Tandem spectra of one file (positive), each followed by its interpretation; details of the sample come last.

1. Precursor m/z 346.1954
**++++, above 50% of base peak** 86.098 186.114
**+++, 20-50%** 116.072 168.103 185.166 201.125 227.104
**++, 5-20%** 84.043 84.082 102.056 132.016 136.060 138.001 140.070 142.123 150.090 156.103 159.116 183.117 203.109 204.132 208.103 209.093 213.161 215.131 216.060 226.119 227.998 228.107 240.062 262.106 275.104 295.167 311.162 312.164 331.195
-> Best ion formula, uncertain: C15H28N3O6+. A better scan would help confirm this. It comes off at 1.5 min.
Peak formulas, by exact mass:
  311.162: C15H23N2O5+
  262.106: C9H16N3O6+
  227.104: C10H15N2O4+
  226.119: C10H16N3O3+
  213.161: C11H21N2O2+
  201.125: C9H17N2O3+
  186.114: C9H16NO3+
  185.166: C10H21N2O+
  183.117: C14H15+
  168.103: C9H14NO2+
  156.103: C8H14NO2+
  142.123: C8H16NO+
  140.070: C7H10NO2+
  116.072: C5H10NO2+
  102.056: C4H8NO2+
  86.098: C5H12N+
  84.082: C5H10N+

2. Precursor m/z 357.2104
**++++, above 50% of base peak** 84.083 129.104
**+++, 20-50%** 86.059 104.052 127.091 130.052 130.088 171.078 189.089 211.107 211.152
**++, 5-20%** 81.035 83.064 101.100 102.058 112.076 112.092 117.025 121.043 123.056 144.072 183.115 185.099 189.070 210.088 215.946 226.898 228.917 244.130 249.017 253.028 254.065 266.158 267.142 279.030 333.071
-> Neutral losses: C6H10O4 to 211.152. Low-mass fragments fit 130.088 C6H12NO2+, 129.104 C6H13N2O+, 86.059 C4H8NO+, 81.035 C5H5O+. It comes off at 1.7 min.

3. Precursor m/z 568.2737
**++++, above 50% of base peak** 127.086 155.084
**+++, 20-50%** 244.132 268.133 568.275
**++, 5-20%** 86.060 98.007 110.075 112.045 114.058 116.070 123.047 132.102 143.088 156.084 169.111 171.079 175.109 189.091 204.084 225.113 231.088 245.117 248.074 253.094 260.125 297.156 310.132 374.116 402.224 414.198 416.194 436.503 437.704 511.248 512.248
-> Low-mass fragments fit 116.070 C5H10NO2+, 86.060 C4H8NO+. It comes off at 1.5 min.

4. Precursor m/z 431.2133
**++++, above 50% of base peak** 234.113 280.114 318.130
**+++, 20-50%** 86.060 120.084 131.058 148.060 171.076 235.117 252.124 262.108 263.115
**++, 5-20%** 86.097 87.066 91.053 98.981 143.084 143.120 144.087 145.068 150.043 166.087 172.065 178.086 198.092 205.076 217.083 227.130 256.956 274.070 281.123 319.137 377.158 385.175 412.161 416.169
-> Best ion formula, uncertain: C18H31N4O8+. A better scan would help confirm this. It comes off at 1.7 min.
Peak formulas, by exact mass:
  385.175: C16H25N4O7+
  377.158: C18H23N3O6+•
  319.137: C12H21N3O7+•
  318.130: C12H20N3O7+
  281.123: C11H21O8+
  280.114: C9H18N3O7+
  274.070: C11H14O8+•
  263.115: C11H19O7+
  252.124: C13H18NO4+
  234.113: C13H16NO3+
  217.083: C8H13N2O5+
  205.076: C14H9N2+
  198.092: C13H12NO+
  166.087: C9H12NO2+
  150.043: C7H6N2O2+•
  86.097: C5H12N+
  86.060: C4H8NO+

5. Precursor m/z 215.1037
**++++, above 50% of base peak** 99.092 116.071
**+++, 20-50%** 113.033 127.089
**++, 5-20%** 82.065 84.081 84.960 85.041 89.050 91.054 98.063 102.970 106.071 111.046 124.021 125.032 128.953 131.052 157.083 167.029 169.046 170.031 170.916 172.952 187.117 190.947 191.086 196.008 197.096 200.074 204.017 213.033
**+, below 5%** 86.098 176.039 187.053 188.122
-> Likely formula C9H14N2O4 ([M+H]+, ion C9H15N2O4+). It comes off at 1.5 min.
Peak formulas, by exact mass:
  116.071: C5H10NO2+
  99.092: C5H11N2+
  91.054: C7H7+
  85.041: C3H5N2O+
  84.081: C5H10N+
  82.065: C5H8N+

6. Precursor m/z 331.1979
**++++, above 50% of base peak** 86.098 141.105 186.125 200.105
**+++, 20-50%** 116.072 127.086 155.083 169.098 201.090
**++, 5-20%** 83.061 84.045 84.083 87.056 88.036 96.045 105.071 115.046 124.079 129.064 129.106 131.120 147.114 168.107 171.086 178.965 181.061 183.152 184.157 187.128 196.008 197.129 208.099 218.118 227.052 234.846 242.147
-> Best ion formula, uncertain: C14H27N4O5+. It comes off at 1.6 min.
Candidates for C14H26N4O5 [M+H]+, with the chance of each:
  Leu-Gln-Ala, CC(C)CC(N)C(=O)NC(CCC(N)=O)C(=O)NC(C)C(=O)O: 15%
  Ile-Gln-Ala, CCC(C)C(N)C(=O)NC(CCC(N)=O)C(=O)NC(C)C(=O)O: 7%
  Ala-Gln-Ile, CCC(C)C(NC(=O)C(CCC(N)=O)NC(=O)C(C)N)C(=O)O: 4%
  none of these: 74%
Peak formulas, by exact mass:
  218.118: C13H16NO2+
  208.099: C11H14NO3+
  201.090: C11H11N3O+•
  200.105: C8H14N3O3+
  197.129: C10H17N2O2+
  186.125: C8H16N3O2+
  181.061: C8H9N2O3+
  169.098: C8H13N2O2+
  155.083: C7H11N2O2+
  147.114: C6H15N2O2+
  127.086: C6H11N2O+
  116.072: C5H10NO2+
  105.071: C8H9+
  96.045: C5H6NO+
  87.056: C3H7N2O+
  86.098: C5H12N+
  84.045: C4H6NO+
  83.061: C4H7N2+

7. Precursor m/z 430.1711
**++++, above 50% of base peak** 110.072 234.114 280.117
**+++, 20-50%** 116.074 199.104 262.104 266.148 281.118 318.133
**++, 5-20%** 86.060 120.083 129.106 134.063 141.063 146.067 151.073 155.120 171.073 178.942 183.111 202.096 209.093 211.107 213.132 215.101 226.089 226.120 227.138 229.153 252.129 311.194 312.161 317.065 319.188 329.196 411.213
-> Composition C19H28NO10+; not identified further. A better scan would help confirm this. It comes off at 1.5 min.

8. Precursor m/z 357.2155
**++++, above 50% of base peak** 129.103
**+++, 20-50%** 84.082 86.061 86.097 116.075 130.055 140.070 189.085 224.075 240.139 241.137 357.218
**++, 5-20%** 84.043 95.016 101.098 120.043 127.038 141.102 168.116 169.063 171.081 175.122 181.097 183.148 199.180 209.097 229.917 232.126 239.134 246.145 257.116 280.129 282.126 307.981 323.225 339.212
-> Tentatively Ile-Pro-Gln, CCC(C)C(N)C(=O)N1CCCC1C(=O)NC(CCC(N)=O)C(=O)O or a related isomer (C16H28N4O5, [M+H]+). A better scan would help confirm this. It comes off at 1.7 min.
Candidates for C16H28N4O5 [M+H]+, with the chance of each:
  Ile-Pro-Gln, CCC(C)C(N)C(=O)N1CCCC1C(=O)NC(CCC(N)=O)C(=O)O: 31%
  Leu-Pro-Gln, CC(C)CC(N)C(=O)N1CCCC1C(=O)NC(CCC(N)=O)C(=O)O: 16%
  none of these: 53%
Peak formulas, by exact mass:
  357.218: precursor
  280.129: C13H18N3O4+
  257.116: C11H17N2O5+
  246.145: C10H20N3O4+
  240.139: C14H16N4+•
  199.180: C11H23N2O+
  181.097: C9H13N2O2+
  171.081: C12H11O+
  169.063: C10H7N3+•
  141.102: C7H13N2O+
  140.070: C7H10NO2+
  129.103: C6H13N2O+
  127.038: C4H5N3O2+•
  86.097: C5H12N+
  86.061: C4H8NO+
  84.082: C5H10N+

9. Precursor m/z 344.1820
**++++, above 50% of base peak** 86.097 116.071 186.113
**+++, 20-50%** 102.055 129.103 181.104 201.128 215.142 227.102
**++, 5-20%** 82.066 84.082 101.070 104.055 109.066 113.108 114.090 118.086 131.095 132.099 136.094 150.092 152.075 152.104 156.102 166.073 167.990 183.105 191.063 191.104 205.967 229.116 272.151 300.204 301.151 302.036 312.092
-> Tentatively Glu-Val-Pro, CC(C)C(NC(=O)C(N)CCC(=O)O)C(=O)N1CCCC1C(=O)O or a related isomer (C15H25N3O6, [M+H]+). A better scan would help confirm this. It comes off at 1.5 min.
Candidates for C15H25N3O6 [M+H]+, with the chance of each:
  Glu-Val-Pro, CC(C)C(NC(=O)C(N)CCC(=O)O)C(=O)N1CCCC1C(=O)O: 38%
  Val-Glu-Pro, CC(C)C(N)C(=O)NC(CCC(=O)O)C(=O)N1CCCC1C(=O)O: 3%
  none of these: 59%
Peak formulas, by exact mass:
  272.151: C13H22NO5+
  215.142: C13H17N3+•
  201.128: C14H17O+
  191.104: C7H15N2O4+
  186.113: C9H16NO3+
  183.105: C13H13N+•
  166.073: C5H12NO5+
  156.102: C8H14NO2+
  152.104: C4H14N3O3+
  150.092: C9H12NO+
  129.103: C6H13N2O+
  118.086: C5H12NO2+
  116.071: C5H10NO2+
  113.108: C6H13N2+
  109.066: C7H9O+
  102.055: C4H8NO2+
  86.097: C5H12N+
  84.082: C5H10N+
  82.066: C5H8N+

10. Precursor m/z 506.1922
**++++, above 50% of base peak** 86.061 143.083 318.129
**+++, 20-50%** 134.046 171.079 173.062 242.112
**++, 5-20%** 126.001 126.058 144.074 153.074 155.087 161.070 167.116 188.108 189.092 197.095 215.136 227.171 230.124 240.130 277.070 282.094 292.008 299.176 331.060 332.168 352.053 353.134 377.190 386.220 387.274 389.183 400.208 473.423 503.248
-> Low-mass fragments fit 155.087 C12H11+, 86.061 C4H8NO+. It comes off at 1.6 min.

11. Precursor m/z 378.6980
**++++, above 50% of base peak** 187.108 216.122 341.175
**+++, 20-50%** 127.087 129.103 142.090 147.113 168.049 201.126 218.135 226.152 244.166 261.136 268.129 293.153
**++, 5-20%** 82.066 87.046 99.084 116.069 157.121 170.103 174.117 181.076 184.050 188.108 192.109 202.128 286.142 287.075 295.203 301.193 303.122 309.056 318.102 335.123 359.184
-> Low-mass fragments fit 147.113 C6H15N2O2+, 82.066 C5H8N+. It comes off at 1.5 min.

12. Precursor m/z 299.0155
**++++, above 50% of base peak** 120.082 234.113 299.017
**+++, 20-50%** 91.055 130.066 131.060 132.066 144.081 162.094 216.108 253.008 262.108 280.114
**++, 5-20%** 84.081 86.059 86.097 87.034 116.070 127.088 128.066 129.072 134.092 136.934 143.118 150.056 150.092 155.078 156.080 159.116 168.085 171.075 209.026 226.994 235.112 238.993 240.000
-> Low-mass fragments fit 116.070 C5H10NO2+, 91.055 C7H7+, 86.097 C5H12N+, 84.081 C5H10N+. It comes off at 1.7 min.

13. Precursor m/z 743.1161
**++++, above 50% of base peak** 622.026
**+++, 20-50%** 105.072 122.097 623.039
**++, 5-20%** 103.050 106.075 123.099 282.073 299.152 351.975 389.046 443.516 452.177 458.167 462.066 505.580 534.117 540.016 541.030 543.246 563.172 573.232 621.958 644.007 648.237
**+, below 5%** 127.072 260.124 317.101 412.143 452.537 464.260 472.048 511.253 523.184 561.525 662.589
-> Low-mass fragments fit 122.097 C8H12N+, 103.050 C3H7N2O2+. It comes off at 1.5 min.

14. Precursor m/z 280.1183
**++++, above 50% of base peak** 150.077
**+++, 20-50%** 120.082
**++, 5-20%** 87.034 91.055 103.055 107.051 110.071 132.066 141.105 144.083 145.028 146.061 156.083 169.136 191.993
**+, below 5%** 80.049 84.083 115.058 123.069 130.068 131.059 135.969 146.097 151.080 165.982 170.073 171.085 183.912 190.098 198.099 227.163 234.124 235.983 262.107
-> Best ion formula, uncertain: C14H18NO5+. It comes off at 1.5 min.
Peak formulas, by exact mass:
  262.107: C14H16NO4+
  150.077: C5H12NO4+
  146.061: C9H8NO+
  145.028: C9H5O2+
  132.066: C5H10NO3+
  120.082: C8H10N+
  103.055: C8H7+
  91.055: C7H7+

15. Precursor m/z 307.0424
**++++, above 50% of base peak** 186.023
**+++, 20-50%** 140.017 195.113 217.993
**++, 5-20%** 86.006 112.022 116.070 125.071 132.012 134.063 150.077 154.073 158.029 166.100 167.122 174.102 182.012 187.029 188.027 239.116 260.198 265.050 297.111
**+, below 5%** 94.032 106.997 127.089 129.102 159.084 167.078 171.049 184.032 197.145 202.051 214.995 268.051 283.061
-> Low-mass fragments fit 116.070 C5H10NO2+. Ranked ion formulas (unconfirmed): C10H15N2O5S2+ 0.13. It comes off at 1.7 min.

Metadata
Species: Bacteroides eggerthii
Acquired on: maXis
This injection: extract: methanol; time: 72 h anaerobic incubation; medium: fecal culture medium with bile salts; method: polar C18 reverse phase, positive ESI, maXis Q-ToF; strain: Bacteroides eggerthii 1_2_48FAA; material: bacterial culture
Data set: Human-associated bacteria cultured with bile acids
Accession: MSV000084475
